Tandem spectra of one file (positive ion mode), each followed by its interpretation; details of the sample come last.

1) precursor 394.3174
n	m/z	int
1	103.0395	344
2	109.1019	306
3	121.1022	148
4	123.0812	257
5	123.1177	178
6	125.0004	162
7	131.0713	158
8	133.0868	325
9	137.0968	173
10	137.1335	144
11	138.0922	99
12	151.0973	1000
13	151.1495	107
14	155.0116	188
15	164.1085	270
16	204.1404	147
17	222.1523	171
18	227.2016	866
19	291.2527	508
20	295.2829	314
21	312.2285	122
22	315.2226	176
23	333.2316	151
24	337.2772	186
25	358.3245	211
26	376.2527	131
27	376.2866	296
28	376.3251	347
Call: Ion formula probably C20H44NO6+. Elutes at 6.9 min.

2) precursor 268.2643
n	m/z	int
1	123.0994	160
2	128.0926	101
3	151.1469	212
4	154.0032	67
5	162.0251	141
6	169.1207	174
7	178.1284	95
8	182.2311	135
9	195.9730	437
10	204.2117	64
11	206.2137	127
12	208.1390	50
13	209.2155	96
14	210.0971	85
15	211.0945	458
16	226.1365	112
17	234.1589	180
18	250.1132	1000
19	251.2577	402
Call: The ion is C17H34NO+. A better scan would help confirm this. Much of the strong signal is not assigned to this ion. Elutes at 7.0 min.

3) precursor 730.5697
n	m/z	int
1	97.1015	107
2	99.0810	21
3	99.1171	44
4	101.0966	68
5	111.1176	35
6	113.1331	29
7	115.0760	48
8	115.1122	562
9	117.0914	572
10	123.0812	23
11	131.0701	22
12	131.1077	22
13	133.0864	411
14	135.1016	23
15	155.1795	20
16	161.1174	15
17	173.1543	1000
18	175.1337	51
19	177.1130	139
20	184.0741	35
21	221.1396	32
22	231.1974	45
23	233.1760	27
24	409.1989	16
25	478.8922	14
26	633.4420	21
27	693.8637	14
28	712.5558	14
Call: Ion C37H80NO12+, likely [M+NH4]+ of C37H76O12; structure open. Likely class: Organooxygen compounds. Elutes at 7.0 min.
Assigned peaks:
97.1015: C7H13+
99.1171: C7H15+
101.0966: C6H13O+
115.0760: C6H11O2+
115.1122: C7H15O+
117.0914: C6H13O2+
133.0864: C6H13O3+
173.1543: C10H21O2+
175.1337: C9H19O3+
177.1130: C8H17O4+
231.1974: C13H27O3+
Possible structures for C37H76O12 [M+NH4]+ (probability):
CCCCOCC(C)OCC(C)OCC(C)OCC(C)OCC(C)OCC(C)OCC(C)OCC(C)OCC(C)OCC(C)OCC(C)O (0.38)
CCCCOC(C)COC(C)COC(C)COC(C)COC(C)COC(C)COC(C)COC(C)COC(C)COC(C)COC(C)CO (0.13)
CCCCOCCCOCCCOCCCOCCCOCCCOCCCOCCCOCCCOCCCOCCCOCCCO (0.03)
not listed (0.46)

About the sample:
Organism: Homo sapiens
Mass spectrometer: LTQ Orbitrap Velos
Material: cells
Treatment: mock infection
Time: 24 h
Strain: HEK293T-ACE2
Data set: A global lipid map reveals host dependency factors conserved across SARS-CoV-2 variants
